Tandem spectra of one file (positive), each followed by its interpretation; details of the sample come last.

{"id": "F1", "precursor_mz": 330.0974, "peaks": [[103.0548,53,"C8H7+"],[107.0497,30,"C7H7O+"],[122.0275,8],[131.0495,100,"C9H7O+ (C8H9NO5 lost)"],[149.0601,21,"C9H9O2+ (C8H7NO4 lost)"],[169.0863,8],[182.0453,80,"C8H8NO4+ (C9H8O2 lost)"],[275.2012,15],[293.2118,25],[294.2149,12]]}
Annotation: Ion C17H16NO6+, likely [M+H]+ of C17H15NO6; structure open. (p = 0.80). Retention 755 s.

{"id": "F2", "precursor_mz": 274.1473, "peaks": [[69.0707,53,"C5H9+"],[76.0401,21,"C2H6NO2+ (C11H18OS lost)"],[84.0451,30,"C4H6NO+ (C9H18O2S lost)"],[88.0399,19,"C3H6NO2+ (C10H18OS lost)"],[97.0653,27,"C6H9O+ (C7H15NO2S lost)"],[122.0275,47,"C3H8NO2S+ (C10H16O lost)"],[123.0809,19,"C8H11O+ (C5H13NO2S lost)"],[130.0502,100,"C5H8NO3+ (C8H16S lost)"],[133.1014,22,"C10H13+ (C3H11NO3S lost)"],[180.1385,26,"C11H18NO+ (C2H6O2S lost)"]]}
Annotation: Ion formula probably C13H24NO3S+. (p = 0.59). Retention 758 s.

{"id": "F3", "precursor_mz": 292.1577, "peaks": [[69.0707,37,"C5H9+"],[84.0451,16,"C4H6NO+"],[88.0400,15,"C3H6NO2+"],[111.1174,15,"C8H15+ (C5H11NO4S lost)"],[122.0275,54,"C3H8NO2S+ (C10H18O2 lost)"],[130.0502,100,"C5H8NO3+ (C8H18OS lost)"],[143.0892,12,"C8H15S+ (C5H11NO4 lost)"],[162.0222,20,"C5H8NO3S+ (C8H18O lost)"],[164.0379,35,"C5H10NO3S+ (C8H16O lost)"],[215.1106,12,"C11H19O2S+ (C2H7NO2 lost)"]]}
Annotation: Ion C13H26NO4S+, likely [M+H]+ of C13H25NO4S; structure open. (p = 0.85). Retention 756 s.
Chance of each structure for C13H25NO4S [M+H]+: CCCCCCCC(O)SCC(NC(C)=O)C(=O)O (in silico) (0.09); CCCCCC(CCO)SCC(NC(C)=O)C(=O)O (in silico) (0.03); other (0.88)

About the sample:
Organism or sample type: Mus musculus
Acquired on: Q-Exactive
Study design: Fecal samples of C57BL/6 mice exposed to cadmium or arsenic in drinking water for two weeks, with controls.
Sample: medium: drinking water; material: feces; time: 2 weeks exposure; method: nanoLC Q-Exactive positive DDA; strain: C57BL/6
Data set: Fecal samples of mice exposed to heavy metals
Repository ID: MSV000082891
